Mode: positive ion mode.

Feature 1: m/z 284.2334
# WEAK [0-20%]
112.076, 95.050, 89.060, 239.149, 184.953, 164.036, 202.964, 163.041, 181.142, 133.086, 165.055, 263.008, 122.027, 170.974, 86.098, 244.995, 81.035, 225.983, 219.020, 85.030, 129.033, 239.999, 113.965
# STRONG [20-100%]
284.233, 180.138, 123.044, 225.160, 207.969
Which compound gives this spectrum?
Mass differences fit C3H9N to 225.160. By mass alone: 112.076 C6H10NO+, 95.050 C6H7O+, 89.060 C4H9O2+. Observed at 0.6 min.

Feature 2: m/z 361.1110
# WEAK [0-20%]
275.110 [C10H20NaO7+ loss of C3H2O3], 182.045, 318.124, 85.029 [C4H5O2+], 127.039 [C6H7O3+], 136.039, 165.038, 227.053 [C8H12NaO6+], 145.049 [C6H9O4+], 144.081, 293.107, 299.111 [C12H20NaO7+ loss of CH2O3], 113.058 [C4H10NaO2+], 276.117, 97.029, 257.099, 86.096, 183.048, 163.039, 185.042, 271.042, 120.081, 137.023, 143.018, 161.029
# STRONG [20-100%]
361.111 [C13H22NaO10+ (precursor)], 317.121 [C12H22NaO8+ loss of CO2], 164.034
What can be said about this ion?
Ion C13H22NaO10+, likely [M+Na]+ of C13H22O10; structure open. Confidence 0.81. Observed at 0.6 min.
Chance of each structure for C13H22O10 [M+Na]+: CC(O)C(C)OC1OC(COC(=O)CC(=O)O)C(O)C(O)C1O (in silico), p=0.14; none of these, p=0.86

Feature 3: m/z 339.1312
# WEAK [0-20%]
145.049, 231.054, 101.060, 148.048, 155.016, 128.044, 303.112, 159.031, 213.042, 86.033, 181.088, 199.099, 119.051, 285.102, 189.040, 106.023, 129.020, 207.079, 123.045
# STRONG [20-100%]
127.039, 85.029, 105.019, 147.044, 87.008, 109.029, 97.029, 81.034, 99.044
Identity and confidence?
By mass alone: 127.039 C6H7O3+, 109.029 C6H5O2+, 105.019 C3H5O4+, 101.060 C5H9O2+, 99.044 C5H7O2+, 97.029 C5H5O2+, 87.008 C3H3O3+, 85.029 C4H5O2+, 81.034 C5H5O+. Ranked ion formulas (unconfirmed): C17H20N2NaO4+ (score 0.10, explains 92%). Observed at 0.6 min.

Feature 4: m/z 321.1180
# WEAK [0-20%]
144.081, 231.050 [C9H11O7+ loss of C4H10O2], 87.008 [C3H3O3+], 128.043, 285.097 [C13H17O7+ loss of 2 H2O], 199.096 [C10H15O4+], 181.089, 213.043, 138.055, 111.046, 303.113, 145.051, 105.020, 157.088, 102.065, 155.018, 217.110, 189.042, 153.093, 146.062, 110.033
# STRONG [20-100%]
127.039 [C6H7O3+], 101.060 [C5H9O2+], 81.034 [C5H5O+], 109.029 [C6H5O2+], 85.029 [C4H5O2+], 99.045 [C5H7O2+], 97.029 [C5H5O2+]
Identity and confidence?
Ion C13H21O9+, likely [M+H]+ of C13H20O9; structure open. Confidence 0.80. Observed at 0.6 min.

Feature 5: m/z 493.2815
# WEAK [0-20%]
251.070 [C16H11O3+], 229.202 [C11H25N4O+], 119.049 [C8H7O+], 98.097 [C6H12N+], 464.254 [C27H34N3O4+ loss of CH3N], 120.058 [C8H8O+•], 266.089, 112.112 [C7H14N+], 100.077, 214.192 [C11H24N3O+], 450.238, 322.144 [C20H20NO3+], 144.081 [C10H10N+], 476.255 [C28H34N3O4+ loss of NH3], 129.139 [C7H17N2+], 84.081 [C5H10N+], 212.175 [C11H22N3O+], 419.197 [C25H27N2O4+ loss of C3H10N2], 252.074, 253.086 [C16H13O3+], 465.258, 348.166, 156.121, 113.072, 451.250
# STRONG [20-100%]
493.281 [C28H37N4O4+ (precursor)], 265.086 [C17H13O3+], 155.118 [C8H15N2O+]
Best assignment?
Tentatively O=C1C2c3cc(ccc3OC2c2ccc(O)cc2)C2CC(O)=NCCCN1CCCCNCCCN2 or a related isomer (C28H36N4O4, [M+H]+). Class: 2-arylbenzofuran flavonoids. Confidence 0.52. Observed at 0.7 min.
Chance of each structure for C28H36N4O4 [M+H]+: O=C1C2c3cc(ccc3OC2c2ccc(O)cc2)C2CC(O)=NCCCN1CCCCNCCCN2, p=0.35; O=C1CC2NCCCNCCCCN(CCCN1)C(=O)C=Cc1ccc(O)c(c1)Oc1ccc2cc1, p=0.12; O=C1CC2NCCCNCCCCN(CCCN1)C(=O)C1c3c(cccc32)OC1c1ccc(O)cc1, p=0.11; O=C1CC2NCCCCNCCCN(CCCN1)C(=O)C1c3cc2ccc3OC1c1ccc(O)cc1, p=0.06; none of these, p=0.36

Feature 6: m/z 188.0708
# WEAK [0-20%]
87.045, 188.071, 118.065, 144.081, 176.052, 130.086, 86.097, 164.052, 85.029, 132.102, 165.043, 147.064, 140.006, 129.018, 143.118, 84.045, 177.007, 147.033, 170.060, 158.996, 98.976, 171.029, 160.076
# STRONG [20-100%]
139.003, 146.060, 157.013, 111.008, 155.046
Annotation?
Ion formula probably C11H10NO2+. May be an in-source fragment. Much of the strong signal is not assigned to this ion. Observed at 0.7 min.

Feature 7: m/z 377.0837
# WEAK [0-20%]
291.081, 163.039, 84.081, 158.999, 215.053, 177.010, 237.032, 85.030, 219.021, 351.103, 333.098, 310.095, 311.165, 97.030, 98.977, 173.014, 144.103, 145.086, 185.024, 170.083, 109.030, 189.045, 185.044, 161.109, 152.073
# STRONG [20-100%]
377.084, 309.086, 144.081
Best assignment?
By mass alone: 144.103 C7H14NO2+, 144.081 C10H10N+, 84.081 C5H10N+. Observed at 0.7 min.

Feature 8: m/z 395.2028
# WEAK [0-20%]
132.102 [C6H14NO2+], 341.171 [C16H25N2O6+ loss of 3 H2O], 359.180, 233.150 [C10H21N2O4+], 136.041, 215.142, 86.098, 184.061 [C8H10NO4+], 377.193 [C16H29N2O8+ loss of H2O], 110.061 [C6H8NO+], 97.030, 311.127, 234.042, 158.120, 169.136, 295.171, 140.072, 166.089, 161.110, 187.147, 265.159, 85.030, 81.035, 342.181, 99.045
# STRONG [20-100%]
311.160 [C15H23N2O5+ loss of CH8O4], 144.081 [C10H10N+], 312.163
Annotation?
Ion C16H31N2O9+, likely [M+H]+ of C16H30N2O9; structure open. Class: Carboxylic acids and derivatives. Confidence 0.86. Observed at 0.7 min.

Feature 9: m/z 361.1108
# WEAK [0-20%]
275.110 [C10H20NaO7+ loss of C3H2O3], 318.124, 182.045, 136.039, 227.053 [C8H12NaO6+], 299.110 [C12H20NaO7+ loss of CH2O3], 85.029 [C4H5O2+], 165.038, 144.081, 113.058, 293.107, 185.042, 276.115, 127.039, 257.100, 319.125, 271.041, 145.050, 97.029, 143.019, 183.048, 309.085, 157.035
# STRONG [20-100%]
361.110 [C13H22NaO10+ (precursor)], 317.120 [C12H22NaO8+ loss of CO2], 164.034
Which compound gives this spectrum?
Ion C13H22NaO10+, likely [M+Na]+ of C13H22O10; structure open. Confidence 0.81. Observed at 0.7 min.
Chance of each structure for C13H22O10 [M+Na]+: CC(O)C(C)OC1OC(COC(=O)CC(=O)O)C(O)C(O)C1O (in silico), p=0.14; none of these, p=0.86

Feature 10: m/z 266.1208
# WEAK [0-20%]
205.105, 263.007, 244.997, 173.012, 219.017, 148.047, 186.991, 201.007, 205.002, 155.001, 237.028, 121.065, 175.028, 191.023, 119.050, 123.044
# STRONG [20-100%]
204.102 [C12H14NO2+ loss of C2H6S], 147.044 [C9H7O2+]
Best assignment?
Ion C14H20NO2S+, likely [M]+ of C14H20NO2S; structure open. Confidence 0.85. Observed at 0.7 min.
Chance of each structure for C14H20NO2S [M]+: C[S+](C)CCCNC(=O)C=Cc1ccc(O)cc1 (in silico), p=0.24; none of these, p=0.76

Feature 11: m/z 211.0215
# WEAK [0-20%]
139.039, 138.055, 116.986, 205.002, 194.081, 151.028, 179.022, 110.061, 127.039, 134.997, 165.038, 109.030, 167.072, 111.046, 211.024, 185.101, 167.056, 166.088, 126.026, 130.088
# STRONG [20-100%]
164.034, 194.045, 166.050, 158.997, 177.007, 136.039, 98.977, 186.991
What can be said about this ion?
Ion formula C7H8NaO6+; adduct and structure open. Another ion of the same compound would help confirm this. Much of the strong signal is not assigned to this ion. Observed at 0.7 min.

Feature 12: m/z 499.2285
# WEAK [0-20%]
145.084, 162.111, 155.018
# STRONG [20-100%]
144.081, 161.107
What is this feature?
By mass alone: 161.107 C10H13N2+, 144.081 C10H10N+. Observed at 0.8 min.

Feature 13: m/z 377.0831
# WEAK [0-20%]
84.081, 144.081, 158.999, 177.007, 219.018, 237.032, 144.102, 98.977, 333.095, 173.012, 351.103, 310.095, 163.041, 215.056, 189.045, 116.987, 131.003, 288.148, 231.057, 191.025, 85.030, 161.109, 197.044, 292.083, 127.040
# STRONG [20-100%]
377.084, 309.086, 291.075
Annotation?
Mass differences fit CO2 to 333.095. By mass alone: 144.102 C7H14NO2+, 144.081 C10H10N+, 84.081 C5H10N+. Observed at 0.8 min.

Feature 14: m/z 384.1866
# WEAK [0-20%]
127.039 [C6H7O3+], 85.030, 253.081, 303.112, 144.083, 105.020, 136.064, 234.066, 231.053, 162.078, 97.030, 246.096, 263.011, 109.030, 192.053, 257.102, 181.088, 177.061, 206.069, 155.018, 258.106, 283.034, 159.053, 166.087, 247.032
# STRONG [20-100%]
252.073 [C8H14NO8+], 163.041
What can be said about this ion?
Ion formula C15H30NO10+; adduct and structure open. A better scan would help confirm this. Confidence 0.97. Observed at 0.8 min.

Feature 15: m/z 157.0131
# WEAK [0-20%]
125.003, 140.006, 112.011, 157.013 [C6H5O5+ (precursor)], 146.961, 128.951, 97.008, 106.992, 135.946, 153.956, 110.072, 85.029, 114.092, 130.022, 112.076, 90.948, 125.961, 107.951, 87.008
# STRONG [20-100%]
111.008 [C5H3O3+ loss of CH2O2], 139.003, 129.018 [C5H5O4+ loss of CO]
What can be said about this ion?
Ion formula C6H5O5+; adduct and structure open. A better scan would help confirm this. Confidence 0.98. Observed at 0.8 min.
Chance of each structure: Citric acid, O=C(O)CC(O)(CC(=O)O)C(=O)O as [M+H-2H2O]+, p=0.30; 2-(2,5-dioxofuran-3-yl)acetic acid, O=C(O)CC1=CC(=O)OC1=O as [M+H]+, p=0.15; 2,6-dioxo-3H-pyran-5-carboxylic acid, O=C1CC=C(C(=O)O)C(=O)O1 as [M+H]+, p=0.08; O=C1C=C(C(=O)O)CC(=O)O1 as [M+H]+, p=0.07; 2-(3-hydroxy-5-oxofuran-2-ylidene)acetic acid, O=C(O)C=C1OC(=O)C=C1O as [M+H]+, p=0.03; none of these, p=0.37

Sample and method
Organism or sample type: Zea mays
Instrument: Q-Exactive
Method: Q-Exactive LC-MS/MS
Health: infected
Study: 3D-Maize I
